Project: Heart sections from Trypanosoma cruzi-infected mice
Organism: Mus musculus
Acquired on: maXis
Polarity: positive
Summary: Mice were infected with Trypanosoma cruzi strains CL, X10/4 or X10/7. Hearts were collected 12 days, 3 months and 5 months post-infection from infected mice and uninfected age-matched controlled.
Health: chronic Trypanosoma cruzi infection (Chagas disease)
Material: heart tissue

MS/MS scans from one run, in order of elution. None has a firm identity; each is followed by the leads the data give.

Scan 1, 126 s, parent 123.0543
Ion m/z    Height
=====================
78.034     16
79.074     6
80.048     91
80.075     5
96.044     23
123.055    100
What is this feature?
Tentatively Nicotinamide, NC(=O)c1cccnc1 (C6H6N2O, [M+H]+). Confidence 0.64.
Peak assignments: 123.055 precursor | 96.044 C5H6NO+ (HCN lost) | 80.048 C5H6N+ (HNCO lost) | 78.034 C5H4N+ (CH3NO lost)
Ranked candidates for C6H6N2O [M+H]+: Nicotinamide, NC(=O)c1cccnc1 (64%) | not listed (36%)

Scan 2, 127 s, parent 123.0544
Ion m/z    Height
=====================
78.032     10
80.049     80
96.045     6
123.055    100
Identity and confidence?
Likely Nicotinamide, NC(=O)c1cccnc1 (C6H6N2O, [M+H]+). Confidence 0.90.
Peak assignments: 123.055 precursor | 96.045 C5H6NO+ (HCN lost) | 80.049 C5H6N+ (HNCO lost) | 78.032 C5H4N+ (CH3NO lost)
Ranked candidates for C6H6N2O [M+H]+: Nicotinamide, NC(=O)c1cccnc1 (90%) | not listed (10%)

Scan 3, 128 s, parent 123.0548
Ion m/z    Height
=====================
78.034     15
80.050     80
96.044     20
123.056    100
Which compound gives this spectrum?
Likely Nicotinamide, NC(=O)c1cccnc1 (C6H6N2O, [M+H]+). Likely class: Pyridines and derivatives. Confidence 0.90.
Peak assignments: 123.056 precursor | 96.044 C5H6NO+ (HCN lost) | 80.050 C5H6N+ (HNCO lost) | 78.034 C5H4N+ (CH3NO lost)
Ranked candidates for C6H6N2O [M+H]+: Nicotinamide, NC(=O)c1cccnc1 (90%) | not listed (10%)

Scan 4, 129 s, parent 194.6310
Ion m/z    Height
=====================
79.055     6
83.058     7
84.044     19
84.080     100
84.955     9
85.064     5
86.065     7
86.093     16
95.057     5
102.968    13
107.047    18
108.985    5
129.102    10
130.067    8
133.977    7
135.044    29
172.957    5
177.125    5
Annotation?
Unassigned.

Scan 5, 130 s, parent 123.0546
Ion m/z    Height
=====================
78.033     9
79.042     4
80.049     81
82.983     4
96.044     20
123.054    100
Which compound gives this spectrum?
Likely Nicotinamide, NC(=O)c1cccnc1 (C6H6N2O, [M+H]+). Confidence 0.89.
Peak assignments: 123.054 precursor | 96.044 C5H6NO+ (HCN lost) | 80.049 C5H6N+ (HNCO lost) | 78.033 C5H4N+ (CH3NO lost)
Ranked candidates for C6H6N2O [M+H]+: Nicotinamide, NC(=O)c1cccnc1 (89%) | not listed (11%)

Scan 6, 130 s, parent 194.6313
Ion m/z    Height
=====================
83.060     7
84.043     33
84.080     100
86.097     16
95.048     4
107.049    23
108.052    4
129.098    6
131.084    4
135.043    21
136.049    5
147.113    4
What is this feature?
No confident match or formula.

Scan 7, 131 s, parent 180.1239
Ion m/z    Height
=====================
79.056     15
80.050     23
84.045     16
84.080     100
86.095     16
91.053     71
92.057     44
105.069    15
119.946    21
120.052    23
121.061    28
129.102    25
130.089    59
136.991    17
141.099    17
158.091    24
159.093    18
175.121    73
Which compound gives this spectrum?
Fragments with one fitting formula: 105.069 C8H9+, 86.095 C5H12N+. Often a marker: 86.095 (leucine or isoleucine immonium); isomers are possible.

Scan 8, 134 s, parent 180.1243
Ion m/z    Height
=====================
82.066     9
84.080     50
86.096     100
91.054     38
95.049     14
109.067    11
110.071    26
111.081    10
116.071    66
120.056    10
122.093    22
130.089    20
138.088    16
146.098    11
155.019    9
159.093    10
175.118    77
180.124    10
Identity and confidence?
Fragments with one fitting formula: 86.096 C5H12N+. Often a marker: 86.096 (leucine or isoleucine immonium); isomers are possible.

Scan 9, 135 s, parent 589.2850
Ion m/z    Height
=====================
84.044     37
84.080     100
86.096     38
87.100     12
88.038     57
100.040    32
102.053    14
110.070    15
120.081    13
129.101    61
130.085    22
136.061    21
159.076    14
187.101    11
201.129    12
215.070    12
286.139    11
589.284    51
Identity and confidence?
Ion C24H41N6O11+, likely [M+H]+ of C24H40N6O11; structure open. A better scan would help confirm this. Confidence 0.73.
Peak assignments: 589.284 precursor | 286.139 C12H20N3O5+ | 159.076 C6H11N2O3+ | 136.061 C5H6N5+ | 130.085 C6H12NO2+ | 129.101 C6H13N2O+ | 120.081 C8H10N+ | 110.070 C5H8N3+ | 100.040 C4H6NO2+ | 88.038 C3H6NO2+ | 86.096 C5H12N+ | 84.080 C5H10N+ | 84.044 C4H6NO+
Ranked candidates for C24H40N6O11 [M+H]+: CC(=O)NCC(=O)NC(CC(=O)O)C(=O)NC(C(=O)NC(CCC(=O)O)C(=O)NC(CCCCN)C(=O)O)C(C)C (29%) | not listed (71%)

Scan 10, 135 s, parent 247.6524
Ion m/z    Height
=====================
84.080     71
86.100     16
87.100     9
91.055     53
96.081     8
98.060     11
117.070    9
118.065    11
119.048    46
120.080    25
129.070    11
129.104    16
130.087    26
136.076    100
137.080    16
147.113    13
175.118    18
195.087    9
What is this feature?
Unassigned.

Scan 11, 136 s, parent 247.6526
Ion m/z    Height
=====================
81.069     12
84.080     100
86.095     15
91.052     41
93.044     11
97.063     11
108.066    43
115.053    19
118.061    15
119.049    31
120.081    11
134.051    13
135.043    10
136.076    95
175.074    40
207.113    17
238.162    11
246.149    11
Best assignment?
Unknown.

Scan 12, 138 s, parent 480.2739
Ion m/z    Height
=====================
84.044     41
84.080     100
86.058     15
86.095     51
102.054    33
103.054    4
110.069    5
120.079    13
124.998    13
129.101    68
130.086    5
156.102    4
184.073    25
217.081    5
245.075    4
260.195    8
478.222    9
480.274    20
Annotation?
Fragments with one fitting formula: 102.054 C4H8NO2+, 86.095 C5H12N+, 86.058 C4H8NO+, 84.080 C5H10N+. Often a marker: 84.080 (lysine or pipecolate immonium); isomers are possible.

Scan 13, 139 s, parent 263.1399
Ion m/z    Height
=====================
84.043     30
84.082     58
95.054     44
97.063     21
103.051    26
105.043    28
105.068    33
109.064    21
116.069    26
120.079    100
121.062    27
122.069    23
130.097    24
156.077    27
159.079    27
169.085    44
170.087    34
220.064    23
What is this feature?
Tentative composition C14H19N2O3+. A better scan would help confirm this.

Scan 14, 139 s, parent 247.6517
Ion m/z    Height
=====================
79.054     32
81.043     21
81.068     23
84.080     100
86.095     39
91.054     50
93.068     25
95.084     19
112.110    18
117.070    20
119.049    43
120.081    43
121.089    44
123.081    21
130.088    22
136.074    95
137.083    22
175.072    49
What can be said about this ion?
No confident match or formula.

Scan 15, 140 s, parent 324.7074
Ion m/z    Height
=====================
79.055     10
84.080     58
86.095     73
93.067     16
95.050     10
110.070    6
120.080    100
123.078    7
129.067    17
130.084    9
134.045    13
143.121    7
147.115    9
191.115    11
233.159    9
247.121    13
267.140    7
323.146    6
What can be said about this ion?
Fragments with one fitting formula: 95.050 C6H7O+, 86.095 C5H12N+, 84.080 C5H10N+, 79.055 C6H7+. Often a marker: 86.095 (leucine or isoleucine immonium), 84.080 (lysine or pipecolate immonium); isomers are possible.

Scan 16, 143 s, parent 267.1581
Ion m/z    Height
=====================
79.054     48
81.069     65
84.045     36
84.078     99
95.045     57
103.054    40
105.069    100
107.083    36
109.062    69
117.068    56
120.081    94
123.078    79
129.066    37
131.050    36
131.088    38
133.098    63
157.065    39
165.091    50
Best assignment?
Fragments with one fitting formula: 105.069 C8H9+, 103.054 C8H7+, 81.069 C6H9+, 79.054 C6H7+.

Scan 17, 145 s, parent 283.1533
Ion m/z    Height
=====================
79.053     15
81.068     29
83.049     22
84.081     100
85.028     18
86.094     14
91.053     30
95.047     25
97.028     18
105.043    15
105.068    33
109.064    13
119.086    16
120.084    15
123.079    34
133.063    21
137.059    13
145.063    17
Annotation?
Fragments with one fitting formula: 84.081 C5H10N+. Often a marker: 84.081 (lysine or pipecolate immonium); isomers are possible.

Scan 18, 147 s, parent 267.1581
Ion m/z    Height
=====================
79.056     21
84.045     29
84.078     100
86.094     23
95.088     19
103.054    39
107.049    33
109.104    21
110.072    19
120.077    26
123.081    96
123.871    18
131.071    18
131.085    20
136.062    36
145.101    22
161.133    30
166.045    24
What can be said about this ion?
Tentative composition C15H23O4+.

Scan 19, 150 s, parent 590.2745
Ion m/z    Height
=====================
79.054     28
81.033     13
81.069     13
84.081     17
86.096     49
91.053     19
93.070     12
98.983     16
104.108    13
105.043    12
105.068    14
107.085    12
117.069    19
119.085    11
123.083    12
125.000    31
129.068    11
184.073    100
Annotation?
Fragments with one fitting formula: 117.069 C9H9+, 107.085 C8H11+, 104.108 C5H14NO+, 93.070 C7H9+, 86.096 C5H12N+, 84.081 C5H10N+, 79.054 C6H7+. Often a marker: 84.081 (lysine or pipecolate immonium); isomers are possible.

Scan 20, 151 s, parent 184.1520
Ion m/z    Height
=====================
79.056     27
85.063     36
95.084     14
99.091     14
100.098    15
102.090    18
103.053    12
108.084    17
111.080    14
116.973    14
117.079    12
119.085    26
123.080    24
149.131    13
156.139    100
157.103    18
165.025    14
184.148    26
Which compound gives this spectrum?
Not annotated.

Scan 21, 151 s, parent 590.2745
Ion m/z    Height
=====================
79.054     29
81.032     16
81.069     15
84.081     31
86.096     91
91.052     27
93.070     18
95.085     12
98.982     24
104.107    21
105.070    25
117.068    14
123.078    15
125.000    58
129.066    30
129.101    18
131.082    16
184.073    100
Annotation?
Fragments with one fitting formula: 105.070 C8H9+, 104.107 C5H14NO+, 93.070 C7H9+, 86.096 C5H12N+, 84.081 C5H10N+, 79.054 C6H7+. Often a marker: 104.107 (choline), 84.081 (lysine or pipecolate immonium); isomers are possible.

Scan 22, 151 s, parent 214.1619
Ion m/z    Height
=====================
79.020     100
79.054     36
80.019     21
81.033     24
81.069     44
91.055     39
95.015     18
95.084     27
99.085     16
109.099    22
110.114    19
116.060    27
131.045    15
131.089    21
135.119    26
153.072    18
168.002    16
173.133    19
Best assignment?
Not annotated.

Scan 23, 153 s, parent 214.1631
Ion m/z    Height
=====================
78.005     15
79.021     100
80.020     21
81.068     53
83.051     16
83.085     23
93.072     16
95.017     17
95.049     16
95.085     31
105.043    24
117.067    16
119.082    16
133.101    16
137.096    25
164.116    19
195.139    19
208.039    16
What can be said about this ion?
Fragments with one fitting formula: 95.085 C7H11+, 83.085 C6H11+.

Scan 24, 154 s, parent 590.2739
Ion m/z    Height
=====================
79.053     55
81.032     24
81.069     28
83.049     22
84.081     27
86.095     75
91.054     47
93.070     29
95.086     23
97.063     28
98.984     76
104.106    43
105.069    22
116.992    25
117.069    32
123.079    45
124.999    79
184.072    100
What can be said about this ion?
Fragments with one fitting formula: 117.069 C9H9+, 104.106 C5H14NO+, 95.086 C7H11+, 93.070 C7H9+, 91.054 C7H7+, 86.095 C5H12N+, 84.081 C5H10N+. Often a marker: 104.106 (choline), 91.054 (benzyl or tropylium), 84.081 (lysine or pipecolate immonium); isomers are possible.

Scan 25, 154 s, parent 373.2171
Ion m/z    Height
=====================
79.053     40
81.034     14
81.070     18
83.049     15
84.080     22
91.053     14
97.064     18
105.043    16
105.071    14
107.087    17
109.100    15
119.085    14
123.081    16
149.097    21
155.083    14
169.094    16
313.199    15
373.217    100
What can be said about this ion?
Fragments with one fitting formula: 84.080 C5H10N+, 81.070 C6H9+, 81.034 C5H5O+. Often a marker: 84.080 (lysine or pipecolate immonium); isomers are possible.
